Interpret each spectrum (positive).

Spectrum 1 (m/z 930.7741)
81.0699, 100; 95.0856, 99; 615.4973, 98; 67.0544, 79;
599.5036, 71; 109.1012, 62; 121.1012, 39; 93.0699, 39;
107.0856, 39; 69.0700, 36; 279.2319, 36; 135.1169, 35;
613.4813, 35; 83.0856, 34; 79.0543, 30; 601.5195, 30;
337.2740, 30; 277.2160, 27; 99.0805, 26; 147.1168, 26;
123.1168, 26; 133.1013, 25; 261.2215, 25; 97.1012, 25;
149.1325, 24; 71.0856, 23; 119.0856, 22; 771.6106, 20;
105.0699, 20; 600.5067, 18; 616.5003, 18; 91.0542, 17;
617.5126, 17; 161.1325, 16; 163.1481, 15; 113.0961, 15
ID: Likely formula C57H100O8 ([M+NH4]+, ion C57H104NO8+). tR 10.1 min.
Fragment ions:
  67.0544 C5H7+
  69.0700 C5H9+
  71.0856 C5H11+
  79.0543 C6H7+
  81.0699 C6H9+
  83.0856 C6H11+
  91.0542 C7H7+
  93.0699 C7H9+
  95.0856 C7H11+
  97.1012 C7H13+
  99.0805 C6H11O+
  105.0699 C8H9+
  107.0856 C8H11+
  109.1012 C8H13+
  113.0961 C7H13O+
  119.0856 C9H11+
  121.1012 C9H13+
  123.1168 C9H15+
  133.1013 C10H13+
  135.1169 C10H15+
  147.1168 C11H15+
  149.1325 C11H17+
  161.1325 C12H17+
  163.1481 C12H19+
  261.2215 C18H29O+
  277.2160 C18H29O2+
  279.2319 C18H31O2+
  337.2740 C21H37O3+
  599.5036 C39H67O4+
  601.5195 C39H69O4+
  613.4813 C39H65O5+
  615.4973 C39H67O5+
  617.5126 C39H69O5+

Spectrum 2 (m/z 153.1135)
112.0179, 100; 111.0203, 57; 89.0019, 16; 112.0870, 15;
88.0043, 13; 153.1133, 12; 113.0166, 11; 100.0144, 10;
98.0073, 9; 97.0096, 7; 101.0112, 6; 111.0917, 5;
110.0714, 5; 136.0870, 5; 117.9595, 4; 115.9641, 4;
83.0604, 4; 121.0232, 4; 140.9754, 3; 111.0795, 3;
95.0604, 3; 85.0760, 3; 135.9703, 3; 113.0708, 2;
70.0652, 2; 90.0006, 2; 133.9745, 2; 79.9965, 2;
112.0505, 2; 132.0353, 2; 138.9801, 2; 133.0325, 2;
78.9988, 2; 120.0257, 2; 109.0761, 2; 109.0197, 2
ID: Composition C7H13N4+; not identified further. A better scan would help confirm this. Much of the strong signal is not assigned to this ion. tR 10.1 min.

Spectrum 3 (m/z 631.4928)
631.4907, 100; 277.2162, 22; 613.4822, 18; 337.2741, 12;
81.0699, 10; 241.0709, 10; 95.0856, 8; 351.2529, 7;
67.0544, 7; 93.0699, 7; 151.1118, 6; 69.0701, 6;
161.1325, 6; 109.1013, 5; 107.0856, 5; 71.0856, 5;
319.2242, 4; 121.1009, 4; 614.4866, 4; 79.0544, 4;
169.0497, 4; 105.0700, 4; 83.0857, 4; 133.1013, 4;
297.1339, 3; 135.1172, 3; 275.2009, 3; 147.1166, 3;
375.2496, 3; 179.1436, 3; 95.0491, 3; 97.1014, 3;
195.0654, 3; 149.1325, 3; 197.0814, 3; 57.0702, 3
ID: Best ion formula, uncertain: C37H68NaO6+. tR 10.1 min.
Fragment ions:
  57.0702 C4H9+
  67.0544 C5H7+
  69.0701 C5H9+
  71.0856 C5H11+
  79.0544 C6H7+
  81.0699 C6H9+
  83.0857 C6H11+
  93.0699 C7H9+
  95.0491 C6H7O+
  95.0856 C7H11+
  97.1014 C7H13+
  105.0700 C8H9+
  107.0856 C8H11+
  109.1013 C8H13+
  121.1009 C9H13+
  133.1013 C10H13+
  135.1172 C10H15+
  147.1166 C11H15+
  149.1325 C11H17+
  151.1118 C10H15O+
  161.1325 C12H17+
  169.0497 C8H9O4+
  179.1436 C12H19O+
  195.0654 C10H11O4+
  197.0814 C10H13O4+
  275.2009 C18H27O2+
  277.2162 C18H29O2+
  319.2242 C18H32NaO3+
  337.2741 C21H37O3+
  351.2529 C21H35O4+
  375.2496 C21H36NaO4+
  613.4822 C37H66NaO5+ (H2O lost)
  631.4907 precursor

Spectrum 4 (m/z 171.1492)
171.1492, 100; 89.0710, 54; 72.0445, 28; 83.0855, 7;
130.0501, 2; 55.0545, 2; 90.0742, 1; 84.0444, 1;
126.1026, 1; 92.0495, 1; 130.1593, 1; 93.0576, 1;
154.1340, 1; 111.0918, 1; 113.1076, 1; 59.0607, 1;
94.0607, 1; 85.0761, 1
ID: Likely formula C9H18N2O ([M+H]+, ion C9H19N2O+). tR 10.1 min.
Fragment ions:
  72.0445 C3H6NO+ (C6H13N lost)
  83.0855 C6H11+ (C3H8N2O lost)
  89.0710 C3H9N2O+ (C6H10 lost)
  171.1492 precursor
Structure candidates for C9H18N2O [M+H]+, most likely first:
  3-Cyclohexyl-1,1-dimethylurea, CN(C)C(=O)NC1CCCCC1 0.28
  not listed 0.72

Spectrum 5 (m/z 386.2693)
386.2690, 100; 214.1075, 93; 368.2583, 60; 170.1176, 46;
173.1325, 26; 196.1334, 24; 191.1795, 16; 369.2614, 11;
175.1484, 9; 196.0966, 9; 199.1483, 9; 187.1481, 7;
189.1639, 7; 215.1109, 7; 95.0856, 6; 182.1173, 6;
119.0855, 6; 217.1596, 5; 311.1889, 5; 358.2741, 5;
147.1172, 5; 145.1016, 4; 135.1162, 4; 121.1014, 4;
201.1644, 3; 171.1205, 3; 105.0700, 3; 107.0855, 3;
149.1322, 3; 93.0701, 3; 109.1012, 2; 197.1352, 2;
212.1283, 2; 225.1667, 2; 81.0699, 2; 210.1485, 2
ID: Likely formula C24H35NO3 ([M+H]+, ion C24H36NO3+). tR 10.2 min.
Fragment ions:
  95.0856 C7H11+
  119.0855 C9H11+
  121.1014 C9H13+
  135.1162 C10H15+
  145.1016 C11H13+
  147.1172 C11H15+
  170.1176 C9H16NO2+
  173.1325 C13H17+
  175.1484 C13H19+
  182.1173 C10H16NO2+
  187.1481 C14H19+
  189.1639 C14H21+
  191.1795 C14H23+
  196.0966 C10H14NO3+
  196.1334 C11H18NO2+
  199.1483 C15H19+
  217.1596 C15H21O+
  358.2741 C23H36NO2+ (CO lost)
  368.2583 C24H34NO2+ (H2O lost)
  386.2690 precursor

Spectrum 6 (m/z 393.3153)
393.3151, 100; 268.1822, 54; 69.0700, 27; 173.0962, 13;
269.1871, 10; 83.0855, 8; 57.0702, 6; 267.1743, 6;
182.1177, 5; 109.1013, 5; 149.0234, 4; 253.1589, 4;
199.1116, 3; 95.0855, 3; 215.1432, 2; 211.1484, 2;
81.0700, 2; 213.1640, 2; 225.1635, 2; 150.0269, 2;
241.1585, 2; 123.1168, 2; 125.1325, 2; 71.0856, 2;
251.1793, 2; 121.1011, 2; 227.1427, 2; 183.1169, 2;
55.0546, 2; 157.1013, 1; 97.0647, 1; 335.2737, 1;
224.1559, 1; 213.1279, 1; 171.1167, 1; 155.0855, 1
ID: Tentatively Ergosta-4,6,8(14),22-tetraen-3-one, CC(C)C(C)C=CC(C)C1CCC2=C3C=CC4=CC(=O)CCC4(C)C3CCC21C (C28H40O, [M+H]+). tR 10.2 min.
Fragment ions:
  57.0702 C4H9+
  69.0700 C5H9+
  81.0700 C6H9+
  83.0855 C6H11+
  95.0855 C7H11+
  109.1013 C8H13+
  173.0962 C12H13O+
  199.1116 C14H15O+
  211.1484 C16H19+
  215.1432 C15H19O+
  253.1589 C18H21O+
  267.1743 C19H23O+
  268.1822 C19H24O+•
  393.3151 precursor
Structure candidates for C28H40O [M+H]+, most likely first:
  Ergosta-4,6,8(14),22-tetraen-3-one, CC(C)C(C)C=CC(C)C1CCC2=C3C=CC4=CC(=O)CCC4(C)C3CCC21C 0.67
  not listed 0.33

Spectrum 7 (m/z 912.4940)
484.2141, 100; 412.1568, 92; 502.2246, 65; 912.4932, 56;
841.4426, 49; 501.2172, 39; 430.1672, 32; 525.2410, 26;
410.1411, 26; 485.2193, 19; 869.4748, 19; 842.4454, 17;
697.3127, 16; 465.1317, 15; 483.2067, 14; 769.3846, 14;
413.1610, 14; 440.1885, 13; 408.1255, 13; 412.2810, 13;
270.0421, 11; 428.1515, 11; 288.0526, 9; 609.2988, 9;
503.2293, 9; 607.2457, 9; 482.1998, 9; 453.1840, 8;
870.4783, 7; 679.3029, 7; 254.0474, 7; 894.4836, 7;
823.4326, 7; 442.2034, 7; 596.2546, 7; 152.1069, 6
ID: Best ion formula, uncertain: C46H74NO17+. Another ion of the same compound would help confirm this. tR 10.2 min.
Fragment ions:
  152.1069 C9H14NO+
  408.1255 C16H24O12+•
  410.1411 C16H26O12+•
  412.2810 C23H40O6+•
  453.1840 C33H25O2+
  465.1317 C29H21O6+
  483.2067 C20H35O13+
  501.2172 C20H37O14+
  525.2410 C19H41O16+
  596.2546 C25H42NO15+
  697.3127 C30H51NO17+•
  841.4426 C42H67NO16+•
  869.4748 C44H71NO16+•
  894.4836 C46H72NO16+ (H2O lost)
  912.4932 precursor

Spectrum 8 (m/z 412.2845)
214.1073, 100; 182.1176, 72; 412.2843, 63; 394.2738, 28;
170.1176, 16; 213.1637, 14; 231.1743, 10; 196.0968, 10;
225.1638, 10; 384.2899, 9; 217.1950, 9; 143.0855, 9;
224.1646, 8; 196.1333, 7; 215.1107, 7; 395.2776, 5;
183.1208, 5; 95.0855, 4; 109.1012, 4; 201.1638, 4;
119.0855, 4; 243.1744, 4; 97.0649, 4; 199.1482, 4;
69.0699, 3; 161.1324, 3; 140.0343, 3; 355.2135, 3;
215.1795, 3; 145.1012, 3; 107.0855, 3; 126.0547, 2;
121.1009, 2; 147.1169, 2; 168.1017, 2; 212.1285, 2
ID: Composition C26H38NO3+; not identified further. tR 10.2 min.
Fragment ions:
  95.0855 C7H11+
  109.1012 C8H13+
  143.0855 C11H11+
  170.1176 C9H16NO2+
  182.1176 C10H16NO2+
  196.0968 C10H14NO3+
  196.1333 C11H18NO2+
  201.1638 C15H21+
  213.1637 C16H21+
  217.1950 C16H25+
  224.1646 C13H22NO2+
  225.1638 C17H21+
  231.1743 C16H23O+
  384.2899 C25H38NO2+ (CO lost)
  394.2738 C26H36NO2+ (H2O lost)
  412.2843 precursor

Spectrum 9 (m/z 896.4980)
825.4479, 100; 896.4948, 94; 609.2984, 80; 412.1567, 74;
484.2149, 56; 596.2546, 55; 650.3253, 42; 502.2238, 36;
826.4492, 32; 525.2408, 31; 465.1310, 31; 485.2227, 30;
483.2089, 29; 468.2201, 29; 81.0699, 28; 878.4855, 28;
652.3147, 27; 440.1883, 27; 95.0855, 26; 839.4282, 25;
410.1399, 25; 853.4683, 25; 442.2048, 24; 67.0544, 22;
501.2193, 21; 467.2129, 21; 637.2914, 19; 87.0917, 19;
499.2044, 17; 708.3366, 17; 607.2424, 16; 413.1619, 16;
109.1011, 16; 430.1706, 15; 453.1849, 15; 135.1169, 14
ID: Losses from the precursor: H2O to 878.4855. Fragments with one fitting formula: 135.1169 C10H15+, 109.1011 C8H13+, 95.0855 C7H11+, 87.0917 C4H11N2+, 81.0699 C6H9+, 67.0544 C5H7+. No confident formula. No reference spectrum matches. tR 10.2 min.

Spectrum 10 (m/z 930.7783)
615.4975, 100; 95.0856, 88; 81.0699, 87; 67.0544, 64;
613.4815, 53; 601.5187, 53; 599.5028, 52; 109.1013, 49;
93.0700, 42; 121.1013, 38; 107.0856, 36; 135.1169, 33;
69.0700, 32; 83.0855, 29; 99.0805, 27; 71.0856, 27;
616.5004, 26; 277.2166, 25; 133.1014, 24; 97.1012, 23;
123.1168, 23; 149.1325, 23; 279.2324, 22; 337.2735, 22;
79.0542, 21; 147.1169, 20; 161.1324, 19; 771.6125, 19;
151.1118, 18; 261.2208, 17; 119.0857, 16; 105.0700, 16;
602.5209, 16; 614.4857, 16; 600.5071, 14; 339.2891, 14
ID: Likely formula C57H100O8 ([M+NH4]+, ion C57H104NO8+). tR 10.3 min.
Fragment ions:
  67.0544 C5H7+
  69.0700 C5H9+
  71.0856 C5H11+
  79.0542 C6H7+
  81.0699 C6H9+
  83.0855 C6H11+
  93.0700 C7H9+
  95.0856 C7H11+
  97.1012 C7H13+
  99.0805 C6H11O+
  105.0700 C8H9+
  107.0856 C8H11+
  109.1013 C8H13+
  119.0857 C9H11+
  121.1013 C9H13+
  123.1168 C9H15+
  133.1014 C10H13+
  135.1169 C10H15+
  147.1169 C11H15+
  149.1325 C11H17+
  151.1118 C10H15O+
  161.1324 C12H17+
  261.2208 C18H29O+
  277.2166 C18H29O2+
  279.2324 C18H31O2+
  337.2735 C21H37O3+
  339.2891 C21H39O3+
  599.5028 C39H67O4+
  601.5187 C39H69O4+
  613.4815 C39H65O5+
  615.4975 C39H67O5+
  771.6125 C48H83O7+

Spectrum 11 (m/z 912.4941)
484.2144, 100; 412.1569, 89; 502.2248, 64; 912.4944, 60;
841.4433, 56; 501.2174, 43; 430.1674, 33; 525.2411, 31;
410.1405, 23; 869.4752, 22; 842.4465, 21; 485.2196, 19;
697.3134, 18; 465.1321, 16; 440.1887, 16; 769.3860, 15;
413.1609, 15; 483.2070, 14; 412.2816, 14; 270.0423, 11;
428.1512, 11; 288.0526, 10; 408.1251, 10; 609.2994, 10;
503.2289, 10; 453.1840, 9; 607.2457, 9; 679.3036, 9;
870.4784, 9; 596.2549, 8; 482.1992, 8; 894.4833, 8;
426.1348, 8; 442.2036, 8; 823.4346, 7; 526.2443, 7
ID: No confident formula. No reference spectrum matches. tR 10.4 min.

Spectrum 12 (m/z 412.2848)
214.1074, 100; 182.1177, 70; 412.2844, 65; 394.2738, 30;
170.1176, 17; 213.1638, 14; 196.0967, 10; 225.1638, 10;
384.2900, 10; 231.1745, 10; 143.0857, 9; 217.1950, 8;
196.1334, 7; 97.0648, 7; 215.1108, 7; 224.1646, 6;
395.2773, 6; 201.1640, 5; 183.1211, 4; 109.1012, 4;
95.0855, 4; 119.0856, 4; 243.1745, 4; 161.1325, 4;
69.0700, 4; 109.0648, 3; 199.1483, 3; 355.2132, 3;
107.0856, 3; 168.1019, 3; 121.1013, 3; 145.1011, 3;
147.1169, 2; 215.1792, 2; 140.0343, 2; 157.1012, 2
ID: Composition C26H38NO3+; not identified further. tR 10.4 min.
Fragment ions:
  95.0855 C7H11+
  97.0648 C6H9O+
  109.1012 C8H13+
  143.0857 C11H11+
  170.1176 C9H16NO2+
  182.1177 C10H16NO2+
  196.0967 C10H14NO3+
  196.1334 C11H18NO2+
  201.1640 C15H21+
  213.1638 C16H21+
  217.1950 C16H25+
  224.1646 C13H22NO2+
  225.1638 C17H21+
  231.1745 C16H23O+
  384.2900 C25H38NO2+ (CO lost)
  394.2738 C26H36NO2+ (H2O lost)
  412.2844 precursor

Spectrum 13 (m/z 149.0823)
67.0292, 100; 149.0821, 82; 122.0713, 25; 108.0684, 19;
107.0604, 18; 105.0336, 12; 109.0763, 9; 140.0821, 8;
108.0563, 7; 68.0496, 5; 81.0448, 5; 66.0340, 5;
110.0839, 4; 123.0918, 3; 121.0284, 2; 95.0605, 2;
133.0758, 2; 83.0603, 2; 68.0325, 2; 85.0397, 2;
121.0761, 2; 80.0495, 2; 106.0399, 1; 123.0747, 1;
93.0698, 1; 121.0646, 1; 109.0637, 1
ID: Likely formula C7H8N4 ([M+H]+, ion C7H9N4+). tR 10.4 min.
Fragment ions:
  66.0340 C4H4N+ (C3H5N3 lost)
  67.0292 C3H3N2+ (C4H6N2 lost)
  68.0496 C4H6N+ (C3H3N3 lost)
  81.0448 C4H5N2+ (C3H4N2 lost)
  107.0604 C6H7N2+ (CH2N2 lost)
  108.0563 C5H6N3+ (C2H3N lost)
  108.0684 C6H8N2+•
  109.0763 C6H9N2+ (CN2 lost)
  122.0713 C6H8N3+ (HCN lost)
  149.0821 precursor
Structure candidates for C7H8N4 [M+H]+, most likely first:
  (4,6-Dimethylpyrimidin-2-yl)cyanamide, Cc1cc(C)nc(NC#N)n1 0.18
  (2,6-dimethylpyrimidin-4-yl)cyanamide, Cc1cc(NC#N)nc(C)n1 0.10
  5,7-dimethyl-[1,2,4]triazolo[1,5-a]pyrimidine, Cc1cc(C)n2ncnc2n1 0.06
  not listed 0.66

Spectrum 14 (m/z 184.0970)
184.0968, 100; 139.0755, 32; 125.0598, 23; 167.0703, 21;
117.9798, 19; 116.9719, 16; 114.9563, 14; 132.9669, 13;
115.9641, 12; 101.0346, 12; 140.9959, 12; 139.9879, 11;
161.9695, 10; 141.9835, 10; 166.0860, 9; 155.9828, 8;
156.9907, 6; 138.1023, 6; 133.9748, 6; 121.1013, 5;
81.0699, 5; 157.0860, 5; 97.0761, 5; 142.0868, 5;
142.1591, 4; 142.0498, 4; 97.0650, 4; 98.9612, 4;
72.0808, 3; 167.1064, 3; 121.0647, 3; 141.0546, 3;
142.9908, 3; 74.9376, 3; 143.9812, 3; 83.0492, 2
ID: Composition C9H14NO3+; not identified further. tR 10.4 min.

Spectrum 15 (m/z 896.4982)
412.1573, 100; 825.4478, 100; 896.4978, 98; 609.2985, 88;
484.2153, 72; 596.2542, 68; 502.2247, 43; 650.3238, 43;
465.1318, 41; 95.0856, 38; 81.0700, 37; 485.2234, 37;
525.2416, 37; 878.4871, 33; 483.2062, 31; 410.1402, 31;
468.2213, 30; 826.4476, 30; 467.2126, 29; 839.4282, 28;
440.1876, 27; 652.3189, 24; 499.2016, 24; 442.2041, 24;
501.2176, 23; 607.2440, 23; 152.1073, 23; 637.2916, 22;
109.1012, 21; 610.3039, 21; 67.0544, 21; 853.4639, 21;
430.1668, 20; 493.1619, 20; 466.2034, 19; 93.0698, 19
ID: Losses from the precursor: H2O to 878.4871. Fragments with one fitting formula: 152.1073 C9H14NO+, 109.1012 C8H13+, 95.0856 C7H11+, 93.0698 C7H9+, 81.0700 C6H9+, 67.0544 C5H7+. No confident formula. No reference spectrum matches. tR 10.4 min.

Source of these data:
Species: Alternaria
MS platform: Q Exactive
Preparation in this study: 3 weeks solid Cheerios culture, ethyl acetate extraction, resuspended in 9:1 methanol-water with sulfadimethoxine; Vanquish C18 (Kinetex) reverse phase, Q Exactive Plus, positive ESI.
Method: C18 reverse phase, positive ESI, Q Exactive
Time: 3 weeks
Material: fungal culture extract
Extract: ethyl acetate
Project: Chemical and Genetic Fungal Diversity
Tags: LCMS, ALTERNARIA
